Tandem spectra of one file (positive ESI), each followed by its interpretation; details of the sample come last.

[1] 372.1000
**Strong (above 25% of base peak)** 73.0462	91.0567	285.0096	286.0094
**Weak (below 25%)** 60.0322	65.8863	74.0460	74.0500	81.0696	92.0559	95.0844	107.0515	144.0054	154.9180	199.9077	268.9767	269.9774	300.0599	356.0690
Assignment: Small ions: 95.0844 C7H11+, 81.0696 C6H9+. RT 4.6 min.

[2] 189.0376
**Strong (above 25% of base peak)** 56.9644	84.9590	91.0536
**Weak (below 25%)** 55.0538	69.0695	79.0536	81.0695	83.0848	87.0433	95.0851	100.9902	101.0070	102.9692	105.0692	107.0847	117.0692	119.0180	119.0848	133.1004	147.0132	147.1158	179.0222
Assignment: Composition C6H6N4NaO2+; not identified further. This ion alone may not settle the call. Much of the strong signal is not assigned to this ion. RT 5.0 min.

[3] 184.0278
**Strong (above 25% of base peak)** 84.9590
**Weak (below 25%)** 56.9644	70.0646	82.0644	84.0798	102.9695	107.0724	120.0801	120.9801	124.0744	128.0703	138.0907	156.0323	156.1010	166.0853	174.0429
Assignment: Likely inorganic or metal-containing ion. Confidence 0.80. RT 5.1 min.

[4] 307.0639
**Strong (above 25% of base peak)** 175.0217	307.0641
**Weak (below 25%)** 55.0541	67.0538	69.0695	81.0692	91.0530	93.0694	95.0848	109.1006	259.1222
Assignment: Precursor loses C5H8O4 to 175.0217. Small ions: 95.0848 C7H11+, 93.0694 C7H9+, 81.0692 C6H9+, 69.0695 C5H9+, 67.0538 C5H7+, 55.0541 C4H7+. Tentative formulas, best first: C10H12N4NaO6+ (score 0.12, explains 78%). RT 5.1 min.

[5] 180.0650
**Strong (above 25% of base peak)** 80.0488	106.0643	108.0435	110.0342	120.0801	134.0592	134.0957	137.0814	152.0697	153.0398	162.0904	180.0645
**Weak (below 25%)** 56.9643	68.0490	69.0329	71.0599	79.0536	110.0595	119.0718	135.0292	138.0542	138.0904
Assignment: Composition C9H10NO3+; not identified further. Confidence 1.00. RT 6.1 min.
Fragment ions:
  180.0645: C9H10NO3+ precursor
  152.0697: C8H10NO2+
  138.0542: C7H8NO2+
  134.0592: C8H8NO+
  119.0718: C8H9N+•
  110.0595: C6H8NO+
  108.0435: C6H6NO+
  106.0643: C7H8N+
  80.0488: C5H6N+
  79.0536: C6H7+
  69.0329: C4H5O+
  68.0490: C4H6N+
Possible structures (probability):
  alapyridaine, CC(C(=O)[O-])[n+]1cc(O)ccc1CO as [M+H-H2O]+ 0.04
  2-[2-formyl-5-(hydroxymethyl)pyrrol-1-yl]propanoic acid, CC(C(=O)O)n1c(C=O)ccc1CO as [M+H-H2O]+ (in silico) 0.04
  CC1C(=O)OCc2ccc(C=O)n21 as [M+H]+ 0.03
  none of these 0.89

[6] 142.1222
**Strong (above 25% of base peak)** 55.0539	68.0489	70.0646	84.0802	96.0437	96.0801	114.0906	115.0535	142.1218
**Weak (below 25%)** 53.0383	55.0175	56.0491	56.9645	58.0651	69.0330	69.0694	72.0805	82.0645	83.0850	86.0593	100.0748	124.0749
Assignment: C8H16NO+; most likely C8H15NO as [M+H]+. No structure assigned. Confidence 0.72. RT 7.3 min.
Fragment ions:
  142.1218: C8H16NO+ precursor
  114.0906: C6H12NO+
  100.0748: C5H10NO+
  96.0801: C6H10N+
  86.0593: C4H8NO+
  84.0802: C5H10N+
  83.0850: C6H11+
  82.0645: C5H8N+
  72.0805: C4H10N+
  70.0646: C4H8N+
  69.0694: C5H9+
  69.0330: C4H5O+
  68.0489: C4H6N+
  58.0651: C3H8N+
  56.0491: C3H6N+
  55.0539: C4H7+
  55.0175: C3H3O+
  53.0383: C4H5+
Possible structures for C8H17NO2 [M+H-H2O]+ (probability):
  Pregabalin, CC(C)CC(CN)CC(=O)O 0.11
  none of these 0.89

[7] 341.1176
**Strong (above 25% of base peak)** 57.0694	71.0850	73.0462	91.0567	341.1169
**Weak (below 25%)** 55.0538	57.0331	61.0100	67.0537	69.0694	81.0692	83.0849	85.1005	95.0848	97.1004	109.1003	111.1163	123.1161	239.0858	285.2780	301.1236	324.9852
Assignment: Small ions: 109.1003 C8H13+, 97.1004 C7H13+, 95.0848 C7H11+, 85.1005 C6H13+, 83.0849 C6H11+, 81.0692 C6H9+, 71.0850 C5H11+, 69.0694 C5H9+, 67.0537 C5H7+, 57.0694 C4H9+, 57.0331 C3H5O+, 55.0538 C4H7+. RT 7.9 min.

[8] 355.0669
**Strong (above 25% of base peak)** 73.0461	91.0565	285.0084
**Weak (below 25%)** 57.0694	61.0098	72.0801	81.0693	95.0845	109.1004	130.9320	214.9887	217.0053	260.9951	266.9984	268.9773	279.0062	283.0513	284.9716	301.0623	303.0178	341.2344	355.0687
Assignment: Likely siloxane background ion. Confidence 0.95. RT 7.9 min.

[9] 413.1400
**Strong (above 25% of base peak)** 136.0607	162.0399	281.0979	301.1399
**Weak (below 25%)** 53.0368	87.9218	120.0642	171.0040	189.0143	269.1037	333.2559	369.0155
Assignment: Likely N6-Threonylcarbamoyladenosine, CC(O)C(NC(=O)Nc1ncnc2c1ncn2C1OC(CO)C(O)C1O)C(=O)O (C15H20N6O8, [M+H]+). Class: Purine nucleosides. Confidence 0.73. RT 8.0 min.
Fragment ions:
  281.0979: C10H13N6O4+ from *n1cnc2c(NC(=O)NC(C(=O)O)C(C)O)ncnc21
  162.0399: C6H4N5O+
  136.0607: C5H6N5+ protonated adenine
  120.0642: C4H10NO3+ from *NC(C(=O)O)C(C)O
Possible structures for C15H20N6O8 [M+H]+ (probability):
  N6-Threonylcarbamoyladenosine, CC(O)C(NC(=O)Nc1ncnc2c1ncn2C1OC(CO)C(O)C1O)C(=O)O 0.73
  none of these 0.27

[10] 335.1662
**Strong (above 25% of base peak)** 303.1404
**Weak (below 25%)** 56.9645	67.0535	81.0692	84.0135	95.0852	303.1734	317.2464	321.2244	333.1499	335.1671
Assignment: Small ions: 81.0692 C6H9+, 67.0535 C5H7+. RT 8.2 min.

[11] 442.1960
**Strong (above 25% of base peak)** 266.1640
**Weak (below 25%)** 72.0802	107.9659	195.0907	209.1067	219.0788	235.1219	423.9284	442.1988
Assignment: Precursor loses C6H8O6 to 266.1640. Small ions: 72.0802 C4H10N+. RT 8.9 min.

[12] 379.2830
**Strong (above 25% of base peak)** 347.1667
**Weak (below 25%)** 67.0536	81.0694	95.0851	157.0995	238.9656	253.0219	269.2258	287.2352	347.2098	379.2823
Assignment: Best ion formula, uncertain: C23H39O4+. A better scan would help confirm this. Much of the strong signal is not assigned to this ion. RT 8.9 min.

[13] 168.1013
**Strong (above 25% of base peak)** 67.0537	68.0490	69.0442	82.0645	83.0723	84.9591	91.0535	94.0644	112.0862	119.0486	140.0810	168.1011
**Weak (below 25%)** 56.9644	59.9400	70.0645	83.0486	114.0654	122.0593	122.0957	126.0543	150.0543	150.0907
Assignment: Composition C9H14NO2+; not identified further. Possibly formed in the source. Confidence 0.99. RT 9.0 min.
Fragment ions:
  168.1011: C9H14NO2+ precursor
  150.0907: C9H12NO+
  126.0543: C6H8NO2+
  122.0957: C8H12N+
  122.0593: C7H8NO+
  119.0486: C8H7O+
  94.0644: C6H8N+
  91.0535: C7H7+
  83.0486: C5H7O+
  82.0645: C5H8N+
  70.0645: C4H8N+
  68.0490: C4H6N+
  67.0537: C5H7+

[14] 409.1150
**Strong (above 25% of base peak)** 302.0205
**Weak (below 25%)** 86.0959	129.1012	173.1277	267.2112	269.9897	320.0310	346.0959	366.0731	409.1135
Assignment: C19H22ClN2O6+; most likely C19H21ClN2O6 as [M+H]+. No structure assigned. Much of the strong signal is not assigned to this ion. RT 9.8 min.

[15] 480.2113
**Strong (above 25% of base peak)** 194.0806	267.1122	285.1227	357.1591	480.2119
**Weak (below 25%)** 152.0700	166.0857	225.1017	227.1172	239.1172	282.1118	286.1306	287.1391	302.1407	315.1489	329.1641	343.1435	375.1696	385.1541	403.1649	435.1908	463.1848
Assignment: C26H30N3O6+; most likely C26H29N3O6 as [M+H]+. No structure assigned. RT 10.0 min.

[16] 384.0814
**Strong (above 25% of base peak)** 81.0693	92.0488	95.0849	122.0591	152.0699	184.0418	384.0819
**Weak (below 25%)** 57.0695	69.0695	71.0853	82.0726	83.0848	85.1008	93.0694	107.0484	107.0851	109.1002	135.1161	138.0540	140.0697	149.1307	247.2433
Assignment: Tentative formulas, best first: C16H16F2N3O4S+ (score 0.87, explains 93%); C21H19ClNO2S+ (score 0.11, explains 93%). Top candidate: [M+H]+ of C16H15F2N3O4S. Under C16H16F2N3O4S+: main product ions: 140.0697 C7H10NO2+, 138.0540 C7H8NO2+, 122.0591 C7H8NO+, 109.1002 C8H13+, 107.0484 C7H7O+, 95.0849 C7H11+, 92.0488 C6H6N+, 85.1008 C6H13+, 83.0848 C6H11+, 81.0693 C6H9+, 71.0853 C5H11+, 69.0695 C5H9+, 57.0695 C4H9+. RT 10.1 min.

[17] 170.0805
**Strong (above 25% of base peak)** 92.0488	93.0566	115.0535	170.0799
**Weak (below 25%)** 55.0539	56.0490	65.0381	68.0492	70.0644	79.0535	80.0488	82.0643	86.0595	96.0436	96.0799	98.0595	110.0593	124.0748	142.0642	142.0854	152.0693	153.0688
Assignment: C8H12NO3+; most likely C8H11NO3 as [M+H]+. No structure assigned. Confidence 0.71. RT 10.8 min.
Fragment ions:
  170.0799: C8H12NO3+ precursor
  152.0693: C8H10NO2+
  142.0854: C7H12NO2+
  124.0748: C7H10NO+
  110.0593: C6H8NO+
  98.0595: C5H8NO+
  96.0799: C6H10N+
  96.0436: C5H6NO+
  93.0566: C6H7N+•
  92.0488: C6H6N+
  86.0595: C4H8NO+
  82.0643: C5H8N+
  80.0488: C5H6N+
  79.0535: C6H7+
  70.0644: C4H8N+
  68.0492: C4H6N+
  65.0381: C5H5+
  56.0490: C3H6N+
  55.0539: C4H7+
Possible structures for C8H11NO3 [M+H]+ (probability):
  pyridoxine, Cc1ncc(CO)c(CO)c1O 0.12
  2-hydroxy-1-[1-(2-hydroxyethyl)pyrrol-2-yl]ethanone, O=C(CO)c1cccn1CCO 0.06
  7-(hydroxymethyl)-2,3-dihydro-1H-pyrrolizine-1,2-diol, OCc1ccn2c1C(O)C(O)C2 0.04
  none of these 0.78

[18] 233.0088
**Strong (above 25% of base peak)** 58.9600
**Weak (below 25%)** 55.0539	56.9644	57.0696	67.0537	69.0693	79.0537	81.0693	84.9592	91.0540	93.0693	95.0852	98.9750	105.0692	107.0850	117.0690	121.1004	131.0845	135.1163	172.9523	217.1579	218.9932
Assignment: No annotation. RT 11.6 min.

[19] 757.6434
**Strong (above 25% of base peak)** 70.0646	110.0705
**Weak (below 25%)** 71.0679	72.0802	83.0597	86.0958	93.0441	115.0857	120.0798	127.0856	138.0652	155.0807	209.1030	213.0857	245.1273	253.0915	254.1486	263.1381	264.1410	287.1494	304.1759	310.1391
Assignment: Small ions: 155.0807 C7H11N2O2+, 120.0798 C8H10N+, 110.0705 C5H8N3+, 86.0958 C5H12N+, 72.0802 C4H10N+, 70.0646 C4H8N+. Possible markers: 110.0705 (histidine immonium), 70.0646 (proline immonium). RT 12.0 min.

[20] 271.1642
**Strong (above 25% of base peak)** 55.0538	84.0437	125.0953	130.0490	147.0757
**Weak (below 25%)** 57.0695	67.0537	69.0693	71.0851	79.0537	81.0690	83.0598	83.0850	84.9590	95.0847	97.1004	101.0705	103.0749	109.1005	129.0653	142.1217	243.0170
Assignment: A weak lead: FA 8:1 amide of glutamine, C13H22N2O4, [M+H]+. Confidence 0.69. RT 12.1 min.
Fragment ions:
  147.0757: C5H11N2O3+
  142.1217: C8H16NO+
  130.0490: C5H8NO3+
  129.0653: C5H9N2O2+
  125.0953: C8H13O+
  109.1005: C8H13+
  103.0749: C5H11O2+
  101.0705: C4H9N2O+
  97.1004: C7H13+
  95.0847: C7H11+
  84.0437: C4H6NO+
  83.0850: C6H11+
  83.0598: C4H7N2+
  81.0690: C6H9+
  79.0537: C6H7+
  71.0851: C5H11+
  69.0693: C5H9+
  67.0537: C5H7+
  57.0695: C4H9+
  55.0538: C4H7+

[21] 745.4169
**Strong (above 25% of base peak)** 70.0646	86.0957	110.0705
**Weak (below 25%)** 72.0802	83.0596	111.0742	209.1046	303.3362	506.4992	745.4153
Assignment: Small ions: 110.0705 C5H8N3+, 86.0957 C5H12N+, 83.0596 C4H7N2+, 72.0802 C4H10N+, 70.0646 C4H8N+. Possible markers: 110.0705 (histidine immonium), 86.0957 (leucine or isoleucine immonium), 70.0646 (proline immonium). RT 12.2 min.

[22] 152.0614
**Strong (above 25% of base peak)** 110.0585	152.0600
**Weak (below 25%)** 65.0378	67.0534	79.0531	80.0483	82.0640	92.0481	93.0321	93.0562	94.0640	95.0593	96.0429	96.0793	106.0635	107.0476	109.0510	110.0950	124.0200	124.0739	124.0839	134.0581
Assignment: No confident match or formula. RT 12.2 min.

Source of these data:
Species: Homo sapiens
Acquired on: Orbitrap Fusion Lumos
Study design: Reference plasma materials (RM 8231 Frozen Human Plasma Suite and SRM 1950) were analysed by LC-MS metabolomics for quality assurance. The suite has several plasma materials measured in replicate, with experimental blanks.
Sample: method: C18 HSS T3, positive mode; group: suite 1 material C; material: plasma (NIST RM 8231 suite); extract: cold ethanol protein precipitation
Project: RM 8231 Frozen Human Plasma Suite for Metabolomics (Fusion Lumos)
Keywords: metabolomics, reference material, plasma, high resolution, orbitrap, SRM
